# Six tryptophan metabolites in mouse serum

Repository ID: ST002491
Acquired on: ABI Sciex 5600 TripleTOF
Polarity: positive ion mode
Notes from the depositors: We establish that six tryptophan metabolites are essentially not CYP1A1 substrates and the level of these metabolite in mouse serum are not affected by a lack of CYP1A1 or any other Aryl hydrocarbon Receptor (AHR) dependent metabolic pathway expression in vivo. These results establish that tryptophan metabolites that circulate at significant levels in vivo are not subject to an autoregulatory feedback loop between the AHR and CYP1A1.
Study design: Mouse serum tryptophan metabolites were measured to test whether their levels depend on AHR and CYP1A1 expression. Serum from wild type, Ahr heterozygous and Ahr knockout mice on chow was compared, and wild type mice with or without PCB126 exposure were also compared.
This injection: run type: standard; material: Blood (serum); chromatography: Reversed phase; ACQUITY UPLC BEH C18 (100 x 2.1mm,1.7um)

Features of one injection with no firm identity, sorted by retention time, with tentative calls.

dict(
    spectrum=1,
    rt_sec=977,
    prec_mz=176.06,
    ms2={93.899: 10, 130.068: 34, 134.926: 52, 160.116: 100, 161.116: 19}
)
Likely inorganic or metal-containing ion. A better scan would help confirm this. Estimated probability 0.78.

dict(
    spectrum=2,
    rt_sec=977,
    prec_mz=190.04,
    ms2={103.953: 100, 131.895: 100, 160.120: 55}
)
Likely inorganic or metal-containing ion. A better scan would help confirm this. Estimated probability 0.78.

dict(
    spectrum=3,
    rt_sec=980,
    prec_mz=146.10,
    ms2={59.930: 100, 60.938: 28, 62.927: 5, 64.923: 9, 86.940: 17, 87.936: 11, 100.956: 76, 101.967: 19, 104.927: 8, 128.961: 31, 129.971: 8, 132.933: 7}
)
Likely inorganic or metal-containing ion. Estimated probability 0.80.

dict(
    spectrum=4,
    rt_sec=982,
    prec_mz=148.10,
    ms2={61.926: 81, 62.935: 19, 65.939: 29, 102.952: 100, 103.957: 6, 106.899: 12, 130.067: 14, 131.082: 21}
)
Likely inorganic or metal-containing ion. Estimated probability 0.80.

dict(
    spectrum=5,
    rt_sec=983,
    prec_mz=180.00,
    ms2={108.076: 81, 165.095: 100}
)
Likely inorganic or metal-containing ion. A better scan would help confirm this. Estimated probability 0.78.

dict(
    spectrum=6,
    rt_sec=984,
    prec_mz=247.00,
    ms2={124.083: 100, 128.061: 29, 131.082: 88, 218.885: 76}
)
Likely inorganic or metal-containing ion. A better scan would help confirm this. Estimated probability 0.78.

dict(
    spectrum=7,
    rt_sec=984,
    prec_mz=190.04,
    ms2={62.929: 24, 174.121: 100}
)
Likely inorganic or metal-containing ion. A better scan would help confirm this. Estimated probability 0.78.

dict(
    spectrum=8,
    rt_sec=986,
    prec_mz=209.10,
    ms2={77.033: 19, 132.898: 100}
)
Likely inorganic or metal-containing ion. A better scan would help confirm this. Estimated probability 0.78.

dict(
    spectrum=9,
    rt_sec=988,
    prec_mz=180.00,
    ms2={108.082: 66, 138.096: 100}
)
Likely inorganic or metal-containing ion. A better scan would help confirm this. Estimated probability 0.78.

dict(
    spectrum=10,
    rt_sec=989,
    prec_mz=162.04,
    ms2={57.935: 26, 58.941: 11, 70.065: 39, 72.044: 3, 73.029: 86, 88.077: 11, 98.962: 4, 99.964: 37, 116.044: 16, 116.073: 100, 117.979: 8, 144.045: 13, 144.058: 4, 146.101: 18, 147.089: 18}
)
Unknown.

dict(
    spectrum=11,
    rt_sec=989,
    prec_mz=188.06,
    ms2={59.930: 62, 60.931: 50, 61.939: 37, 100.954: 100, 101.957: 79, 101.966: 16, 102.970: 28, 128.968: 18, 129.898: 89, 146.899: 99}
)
Likely inorganic or metal-containing ion. Estimated probability 0.80.

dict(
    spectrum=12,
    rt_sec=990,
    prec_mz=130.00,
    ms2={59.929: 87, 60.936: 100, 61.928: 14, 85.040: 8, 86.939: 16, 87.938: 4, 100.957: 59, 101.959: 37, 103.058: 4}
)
Likely inorganic or metal-containing ion. Estimated probability 0.80.

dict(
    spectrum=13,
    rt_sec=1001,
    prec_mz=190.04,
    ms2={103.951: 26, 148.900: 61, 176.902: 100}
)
Likely inorganic or metal-containing ion. A better scan would help confirm this. Estimated probability 0.78.

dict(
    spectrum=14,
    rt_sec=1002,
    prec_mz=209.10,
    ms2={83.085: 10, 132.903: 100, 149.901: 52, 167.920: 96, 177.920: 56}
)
Likely inorganic or metal-containing ion. A better scan would help confirm this. Estimated probability 0.78.

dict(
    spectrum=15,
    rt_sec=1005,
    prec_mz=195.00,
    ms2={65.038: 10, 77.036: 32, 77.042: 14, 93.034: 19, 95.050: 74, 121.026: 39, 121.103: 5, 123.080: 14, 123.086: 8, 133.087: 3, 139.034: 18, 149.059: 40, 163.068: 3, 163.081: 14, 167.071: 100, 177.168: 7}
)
No confident match or formula.
